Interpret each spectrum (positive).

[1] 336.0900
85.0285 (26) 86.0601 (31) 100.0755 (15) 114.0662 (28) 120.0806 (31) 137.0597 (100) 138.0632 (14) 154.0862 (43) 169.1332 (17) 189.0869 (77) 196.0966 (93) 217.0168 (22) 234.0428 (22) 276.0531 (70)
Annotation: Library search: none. Formula: undetermined. Small ions: 154.0862 C8H12NO2+, 120.0806 C8H10N+, 86.0601 C4H8NO+, 85.0285 C4H5O2+. Possible markers: 120.0806 (phenylalanine immonium). Eluted at 0.7 min.

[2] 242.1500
61.0401 (6) 83.0605 (5)[C4H7N2+] 84.0808 (90)[C5H10N+] 98.0600 (4)[C5H8NO+] 113.0708 (6)[C5H9N2O+] 114.0663 (4)[C4H8N3O+] 138.0910 (5)[C8H12NO+] 153.0034 (4) 178.0861 (3) 179.1184 (6)[C10H15N2O+] 196.1443 (100)[C10H18N3O+] 197.1473 (6) 224.1031 (4) 242.1508 (28)[C11H20N3O3+ precursor]
Annotation: Likely formula C11H19N3O3 ([M+H]+, ion C11H20N3O3+). Class: Carboxylic acids and derivatives. Eluted at 0.7 min.
Ranked candidates for C11H19N3O3 [M+H]+: N6-[(2R)-3,4-Dihydro-2H-pyrrol-2-ylcarbonyl]-lysine, NC(CCCCNC(=O)C1CCC=N1)C(=O)O: 0.33; 2-amino-6-[[(2S)-2-aminopent-4-ynoyl]amino]hexanoic acid, C#CCC(N)C(=O)NCCCCC(N)C(=O)O: 0.05; something else: 0.62

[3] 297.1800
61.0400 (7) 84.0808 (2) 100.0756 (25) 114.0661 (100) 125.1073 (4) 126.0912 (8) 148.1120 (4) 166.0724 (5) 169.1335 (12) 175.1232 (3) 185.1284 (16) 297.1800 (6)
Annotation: Best ion formula, uncertain: C15H25N2O4+. Eluted at 0.6 min.

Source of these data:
Organism or sample type: Homo sapiens
MS platform: Q Exactive
Preparation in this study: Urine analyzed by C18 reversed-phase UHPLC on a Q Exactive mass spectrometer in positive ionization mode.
Study design: Urine metabolomics of children and adolescents comparing healthy participants with those with type 1 diabetes. Untargeted LC-MS/MS profiling of urine samples, with solvent blanks, washes and standard mixes as controls.
Clinical group: healthy
Method: C18 RP-UHPLC positive mode, Q Exactive
Material: urine
Data set: SEED Grants - - Urine
Tags: GNPS, Urine, SEED Grants, Metabolomics
